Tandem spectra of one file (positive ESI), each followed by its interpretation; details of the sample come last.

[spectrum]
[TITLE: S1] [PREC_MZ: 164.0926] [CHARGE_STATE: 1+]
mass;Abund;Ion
66.022;100;
51.022;47;C4H3+
65.014;36;C3HN2+ (C4H9N3 lost)
54.020;30;
53.014;24;C2HN2+
54.033;24;C3H4N+
68.036;19;
77.015;15;
94.039;14;C4H4N3+ (C3H6N2 lost)
67.025;13;
92.022;11;
108.040;9;
90.040;7;
55.029;7;C2H3N2+
63.927;6;
80.036;4;
96.003;4;
Call: [M+H]+ of C7H9N5; best candidate, uncertain: 6-dimethylaminopurine, CN(C)c1ncnc2nc[nH]c12. (p = 0.69). Elutes at 44 s.
Chance of each structure for C7H9N5 [M+H]+: 0.69 6-dimethylaminopurine, CN(C)c1ncnc2nc[nH]c12; 0.04 N,N-dimethylpurin-4-amine, CN(C)C12N=CN=CC1=NC=N2; 0.27 something else

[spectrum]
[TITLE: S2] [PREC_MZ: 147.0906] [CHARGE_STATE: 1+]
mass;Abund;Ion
51.022;100;C4H3+ (C5H8N2 lost)
77.038;48;C6H5+ (C3H6N2 lost)
50.014;41;
80.047;23;
65.038;22;C5H5+ (C4H6N2 lost)
78.034;21;C5H4N+ (C4H7N lost)
52.030;20;
104.048;16;C7H6N+ (C2H5N lost)
62.012;16;
63.021;13;C5H3+ (C4H8N2 lost)
66.046;10;
72.997;9;
116.032;9;
90.031;9;
75.023;8;
74.013;8;
53.036;8;
93.057;8;
55.931;7;
66.023;6;
67.038;6;
102.033;6;C7H4N+ (C2H7N lost)
89.037;5;C7H5+ (C2H6N2 lost)
133.080;5;
118.065;5;C8H8N+ (CH3N lost)
76.014;5;
53.021;4;
Call: [M+H]+ of C9H10N2; best candidate, uncertain: Dimethylbenzimidazole, Cc1cc2nc[nH]c2cc1C. (p = 0.51). Elutes at 44 s.
Chance of each structure for C9H10N2 [M+H]+: 0.51 Dimethylbenzimidazole, Cc1cc2nc[nH]c2cc1C; 0.06 1,3-Dimethylpyrrolo[1,2-a]pyrazine, Cc1cn2cccc2c(C)n1; 0.05 3,4-Dimethylpyrrolo[1,2-a]pyrazine, Cc1ncc2cccn2c1C; 0.38 something else

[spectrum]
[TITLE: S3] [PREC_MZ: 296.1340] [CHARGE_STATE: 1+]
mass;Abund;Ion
120.042;100;
121.050;70;
93.030;51;
164.091;41;C6H14NO4+
119.035;39;C5H3N4+
71.058;25;
80.034;25;CH6NO3+
149.065;23;
57.033;22;C3H5O+
108.043;22;C6H6NO+
95.058;22;
55.018;20;C3H3O+
94.040;20;C4H4N3+
95.045;19;
122.054;18;
67.030;16;C3H3N2+
71.011;13;
109.060;13;C2H9N2O3+
134.054;13;
162.074;11;
123.066;11;
66.020;10;
92.024;10;C4H2N3+
61.028;10;C2H5O2+
96.055;7;C4H6N3+
148.066;7;
97.080;7;
56.035;7;
Call: Likely N6,N6-Dimethyladenosine, CN(C)c1ncnc2c1ncn2C1OC(CO)C(O)C1O (C12H17N5O4, [M+H]+). (p = 0.76). Elutes at 45 s.
Chance of each structure for C12H17N5O4 [M+H]+: 0.76 N6,N6-Dimethyladenosine, CN(C)c1ncnc2c1ncn2C1OC(CO)C(O)C1O; 0.24 something else

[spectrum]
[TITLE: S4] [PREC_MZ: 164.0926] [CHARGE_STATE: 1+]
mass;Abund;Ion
66.020;100;
53.026;45;
67.027;43;
54.021;42;
65.012;33;C3HN2+ (C4H9N3 lost)
79.027;33;
93.032;28;
77.011;24;
119.034;23;C5H3N4+ (C2H7N lost)
77.037;18;
51.022;17;C4H3+
52.017;15;C3H2N+
80.025;12;C3H2N3+ (C4H8N2 lost)
53.012;10;C2HN2+
120.040;8;
81.042;6;
132.907;4;
55.933;4;
81.029;4;
Call: Likely 6-dimethylaminopurine, CN(C)c1ncnc2nc[nH]c12 (C7H9N5, [M+H]+). (p = 0.85). Elutes at 45 s.
Chance of each structure for C7H9N5 [M+H]+: 0.85 6-dimethylaminopurine, CN(C)c1ncnc2nc[nH]c12; 0.15 something else

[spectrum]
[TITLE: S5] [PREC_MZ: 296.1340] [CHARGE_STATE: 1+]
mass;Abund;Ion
120.040;100;
121.047;53;
57.031;48;
164.090;32;
67.026;29;
122.061;27;C7H8NO+
93.030;26;
92.021;19;
71.011;18;
108.040;17;
94.037;17;
119.034;16;
149.063;15;
162.076;14;
81.029;13;
69.030;13;
96.053;13;
66.019;13;
71.057;13;
107.034;11;
54.019;11;
123.062;10;
135.063;9;
81.041;9;
55.024;9;
54.030;8;
56.048;8;C3H6N+
150.067;8;
Call: Likely N6,N6-Dimethyladenosine, CN(C)c1ncnc2c1ncn2C1OC(CO)C(O)C1O (C12H17N5O4, [M+H]+). A better scan would help confirm this. (p = 0.73). Elutes at 45 s.
Chance of each structure for C12H17N5O4 [M+H]+: 0.73 N6,N6-Dimethyladenosine, CN(C)c1ncnc2c1ncn2C1OC(CO)C(O)C1O; 0.04 CN(C)c1ncnc2c1cnn2C1OC(CO)C(O)C1O; 0.23 something else

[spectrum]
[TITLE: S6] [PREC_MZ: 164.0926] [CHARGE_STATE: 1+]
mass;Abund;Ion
66.019;100;
53.010;14;
79.027;14;
54.019;12;
65.010;12;
92.020;9;
52.017;6;C3H2N+
67.026;6;
53.038;4;C4H5+
Call: [M+H]+ of C7H9N5; best candidate, uncertain: 6-dimethylaminopurine, CN(C)c1ncnc2nc[nH]c12. A better scan would help confirm this. (p = 0.67). Elutes at 45 s.
Chance of each structure for C7H9N5 [M+H]+: 0.67 6-dimethylaminopurine, CN(C)c1ncnc2nc[nH]c12; 0.03 N,N-dimethylpurin-4-amine, CN(C)C12N=CN=CC1=NC=N2; 0.30 something else

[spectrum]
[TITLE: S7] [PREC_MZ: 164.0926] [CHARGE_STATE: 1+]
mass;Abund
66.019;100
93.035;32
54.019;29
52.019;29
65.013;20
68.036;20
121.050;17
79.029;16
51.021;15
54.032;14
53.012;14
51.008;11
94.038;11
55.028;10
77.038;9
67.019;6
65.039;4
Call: Best ion formula, uncertain: C7H10N5+. Some main peaks are unassigned, so the spectrum may be mixed. Elutes at 46 s.

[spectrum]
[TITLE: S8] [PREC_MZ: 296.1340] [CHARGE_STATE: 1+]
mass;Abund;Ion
121.050;100;
120.041;67;
122.056;38;
71.011;36;
119.033;30;
149.064;29;
93.033;26;C6H5O+
94.038;26;
71.059;25;C3H7N2+
57.036;24;
95.059;20;C5H7N2+
108.042;20;
148.063;19;
82.040;18;C3H4N3+
165.087;18;C5H13N2O4+
164.092;14;C7H10N5+ (piece *n1cnc2c(N(C)C)ncnc21)
81.028;14;
123.065;14;
105.029;12;C2H5N2O3+
96.054;11;C4H6N3+
107.034;11;
162.078;10;C7H8N5+ (piece *n1cnc2c(N(C)C)ncnc21)
79.001;10;CH3O4+
69.042;9;
83.062;9;
95.045;8;
103.025;8;
150.075;6;C5H12NO4+
Call: Likely N6,N6-Dimethyladenosine, CN(C)c1ncnc2c1ncn2C1OC(CO)C(O)C1O (C12H17N5O4, [M+H]+). A better scan would help confirm this. (p = 0.71). Elutes at 46 s.
Chance of each structure for C12H17N5O4 [M+H]+: 0.71 N6,N6-Dimethyladenosine, CN(C)c1ncnc2c1ncn2C1OC(CO)C(O)C1O; 0.04 CN(C)c1ncnc2c1cnn2C1OC(CO)C(O)C1O; 0.25 something else

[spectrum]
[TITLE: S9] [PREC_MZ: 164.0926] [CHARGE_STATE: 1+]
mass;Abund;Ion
66.021;100;
65.012;28;C3HN2+ (C4H9N3 lost)
52.018;21;C3H2N+
55.027;19;C2H3N2+
67.039;19;
67.027;15;
57.043;14;
57.984;12;
121.081;12;
94.040;12;C4H4N3+ (C3H6N2 lost)
54.036;12;
68.036;9;
79.028;9;C4H3N2+ (C3H7N3 lost)
80.033;8;
77.017;8;
93.032;8;
54.020;8;
96.044;7;
119.037;5;
Call: [M+H]+ of C7H9N5; best candidate, uncertain: 6-dimethylaminopurine, CN(C)c1ncnc2nc[nH]c12. (p = 0.53). Elutes at 46 s.
Chance of each structure for C7H9N5 [M+H]+: 0.53 6-dimethylaminopurine, CN(C)c1ncnc2nc[nH]c12; 0.03 N,N-dimethylpurin-4-amine, CN(C)C12N=CN=CC1=NC=N2; 0.44 something else

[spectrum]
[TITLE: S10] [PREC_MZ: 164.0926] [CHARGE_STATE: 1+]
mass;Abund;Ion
66.022;100;
52.018;44;C3H2N+
53.013;33;C2HN2+
54.020;22;
65.014;19;C3HN2+ (C4H9N3 lost)
56.038;18;
94.037;18;
67.028;18;C3H3N2+ (C4H7N3 lost)
93.029;18;
55.028;18;C2H3N2+
65.039;14;
89.035;14;
79.027;12;
80.029;11;
67.043;10;
55.936;9;
53.025;9;
92.028;6;
Call: Likely 6-dimethylaminopurine, CN(C)c1ncnc2nc[nH]c12 (C7H9N5, [M+H]+). (p = 0.78). Elutes at 47 s.
Chance of each structure for C7H9N5 [M+H]+: 0.78 6-dimethylaminopurine, CN(C)c1ncnc2nc[nH]c12; 0.05 N,N-dimethylpurin-4-amine, CN(C)C12N=CN=CC1=NC=N2; 0.17 something else

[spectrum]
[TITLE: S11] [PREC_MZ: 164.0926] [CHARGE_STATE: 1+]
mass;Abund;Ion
67.027;100;C3H3N2+ (C4H7N3 lost)
66.022;89;
121.052;50;C5H5N4+ (C2H5N lost)
65.013;46;C3HN2+ (C4H9N3 lost)
51.023;41;C4H3+
55.934;37;
52.018;28;C3H2N+
53.017;27;
53.040;27;
56.965;26;
80.049;24;C5H6N+ (C2H4N4 lost)
52.034;24;
93.029;20;
136.036;19;
57.988;18;
55.030;18;C2H3N2+
92.020;12;
68.031;12;
54.016;11;
93.039;10;
93.056;9;
121.074;5;
Call: Tentatively 6-dimethylaminopurine, CN(C)c1ncnc2nc[nH]c12 or a related isomer (C7H9N5, [M+H]+). (p = 0.63). Elutes at 47 s.
Chance of each structure: 0.43 6-dimethylaminopurine, CN(C)c1ncnc2nc[nH]c12 as [M+H]+; 0.03 3,9-dimethyladenine, Cn1cnc2c(N)nc[n+](C)c21 as [M]+; 0.54 something else

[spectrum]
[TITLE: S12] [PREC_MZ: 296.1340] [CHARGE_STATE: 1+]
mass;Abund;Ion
120.043;100;C7H6NO+
122.058;69;
121.050;45;
164.093;38;C7H10N5+ (piece *n1cnc2c(N(C)C)ncnc21)
148.059;36;C5H10NO4+
93.033;28;C6H5O+
96.056;28;C4H6N3+
71.013;24;C3H3O2+
94.039;23;C4H4N3+
119.035;18;
108.042;11;
57.034;11;C3H5O+
107.032;10;
149.065;10;
95.059;9;C5H7N2+
119.047;9;
147.057;9;
133.049;8;
71.058;8;
55.018;8;C3H3O+
70.036;7;
80.963;7;
61.028;7;C2H5O2+
67.030;7;C3H3N2+
65.966;7;
58.040;7;
150.072;7;
127.055;6;
Call: Likely N6,N6-Dimethyladenosine, CN(C)c1ncnc2c1ncn2C1OC(CO)C(O)C1O (C12H17N5O4, [M+H]+). (p = 0.75). Elutes at 48 s.
Chance of each structure for C12H17N5O4 [M+H]+: 0.75 N6,N6-Dimethyladenosine, CN(C)c1ncnc2c1ncn2C1OC(CO)C(O)C1O; 0.25 something else

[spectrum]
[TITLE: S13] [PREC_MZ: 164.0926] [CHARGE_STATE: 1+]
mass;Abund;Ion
66.021;100;
67.030;37;C3H3N2+ (C4H7N3 lost)
65.013;35;C3HN2+ (C4H9N3 lost)
94.040;16;C4H4N3+ (C3H6N2 lost)
53.012;15;C2HN2+
62.016;14;
51.024;13;C4H3+
77.039;12;
92.022;10;
80.050;10;C5H6N+ (C2H4N4 lost)
53.037;8;C4H5+
119.901;8;
60.985;7;
55.027;7;C2H3N2+
93.036;6;
52.019;6;C3H2N+
70.061;5;
91.042;5;
151.031;4;
Call: [M+H]+ of C7H9N5; best candidate, uncertain: 6-dimethylaminopurine, CN(C)c1ncnc2nc[nH]c12. (p = 0.52). Elutes at 48 s.
Chance of each structure for C7H9N5 [M+H]+: 0.52 6-dimethylaminopurine, CN(C)c1ncnc2nc[nH]c12; 0.03 N,N-dimethylpurin-4-amine, CN(C)C12N=CN=CC1=NC=N2; 0.45 something else

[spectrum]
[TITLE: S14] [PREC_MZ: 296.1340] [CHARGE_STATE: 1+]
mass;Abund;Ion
120.042;100;
121.052;65;
93.031;56;
71.060;52;C3H7N2+
122.057;52;
54.035;40;C3H4N+
71.012;27;C3H3O2+
164.091;27;
119.039;26;
107.036;17;C4H3N4+
69.033;16;C4H5O+
108.041;15;
136.065;15;
55.042;14;
81.030;14;
73.030;14;
94.041;14;C4H4N3+
96.055;13;C4H6N3+
106.038;13;
120.953;12;
55.017;10;C3H3O+
165.092;10;
165.105;10;
82.040;9;C3H4N3+
61.026;9;
56.944;9;
55.029;9;C2H3N2+
81.041;9;
Call: Likely N6,N6-Dimethyladenosine, CN(C)c1ncnc2c1ncn2C1OC(CO)C(O)C1O (C12H17N5O4, [M+H]+). (p = 0.79). Elutes at 48 s.
Chance of each structure for C12H17N5O4 [M+H]+: 0.79 N6,N6-Dimethyladenosine, CN(C)c1ncnc2c1ncn2C1OC(CO)C(O)C1O; 0.21 something else

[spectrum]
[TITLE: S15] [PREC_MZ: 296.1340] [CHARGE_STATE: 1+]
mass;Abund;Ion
120.043;100;C7H6NO+
122.058;56;
108.043;29;
121.050;28;
93.034;27;C6H5O+
164.092;26;C7H10N5+ (piece *n1cnc2c(N(C)C)ncnc21)
55.018;25;C3H3O+
95.059;20;C5H7N2+
96.054;18;C4H6N3+
119.034;16;
55.042;15;
91.056;15;
71.013;15;C3H3O2+
149.071;14;C8H9N2O+
55.056;13;
94.036;11;
65.011;10;
101.035;10;C3H5N2O2+
81.042;10;
56.049;9;C3H6N+
84.043;9;C4H6NO+
130.066;9;C9H8N+
137.084;8;
95.041;8;
98.021;8;
112.071;7;
107.034;7;
67.030;7;C3H3N2+
Call: Likely N6,N6-Dimethyladenosine, CN(C)c1ncnc2c1ncn2C1OC(CO)C(O)C1O (C12H17N5O4, [M+H]+). (p = 0.78). Elutes at 49 s.
Chance of each structure for C12H17N5O4 [M+H]+: 0.78 N6,N6-Dimethyladenosine, CN(C)c1ncnc2c1ncn2C1OC(CO)C(O)C1O; 0.22 something else

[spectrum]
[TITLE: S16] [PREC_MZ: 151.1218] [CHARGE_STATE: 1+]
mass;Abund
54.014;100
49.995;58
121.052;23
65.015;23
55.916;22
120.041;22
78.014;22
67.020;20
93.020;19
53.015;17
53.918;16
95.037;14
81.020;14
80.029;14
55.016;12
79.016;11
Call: Best ion formula, uncertain: C9H15N2+. A better scan would help confirm this. Some main peaks are unassigned, so the spectrum may be mixed. Elutes at 50 s.

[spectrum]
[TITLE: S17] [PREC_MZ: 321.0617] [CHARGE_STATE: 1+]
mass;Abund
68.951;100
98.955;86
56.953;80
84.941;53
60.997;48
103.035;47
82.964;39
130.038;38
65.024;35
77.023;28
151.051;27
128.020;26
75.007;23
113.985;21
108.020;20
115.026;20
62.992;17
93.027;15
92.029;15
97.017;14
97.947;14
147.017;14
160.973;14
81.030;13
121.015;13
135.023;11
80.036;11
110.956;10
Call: Small ions: 77.023 C2H5O3+, 75.007 C2H3O3+. Elutes at 51 s.

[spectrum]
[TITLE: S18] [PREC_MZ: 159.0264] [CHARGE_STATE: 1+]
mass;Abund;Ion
65.026;100;
77.022;54;
52.009;51;
51.011;46;
89.020;42;
69.031;38;
63.010;34;
66.021;28;
64.006;22;
76.004;20;
75.007;16;
62.000;14;C2HNNa+ (C3H3N3O lost)
78.014;14;
55.922;12;
131.037;12;
91.023;11;
98.985;11;
54.023;6;
78.032;5;
Call: [M+Na]+ of C5H4N4O; best candidate, uncertain: Allopurinol, Oc1ncnc2n[nH]cc12. Likely class: Pyrazolopyrimidines. (p = 0.56). Elutes at 51 s.
Chance of each structure for C5H4N4O [M+Na]+: 0.56 Allopurinol, Oc1ncnc2n[nH]cc12; 0.44 something else

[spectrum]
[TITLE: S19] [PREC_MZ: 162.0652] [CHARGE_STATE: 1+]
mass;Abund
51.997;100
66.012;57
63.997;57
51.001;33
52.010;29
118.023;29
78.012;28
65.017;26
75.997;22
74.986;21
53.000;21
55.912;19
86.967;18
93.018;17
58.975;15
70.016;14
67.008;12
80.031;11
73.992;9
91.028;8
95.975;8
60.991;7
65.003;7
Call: Best ion formula, uncertain: C8H8N3O+. A better scan would help confirm this. Some main peaks are unassigned, so the spectrum may be mixed. Elutes at 52 s.

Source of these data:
Sample origin: Antarctic bacteria
MS platform: Agilent QTOF
Medium: YES
Study: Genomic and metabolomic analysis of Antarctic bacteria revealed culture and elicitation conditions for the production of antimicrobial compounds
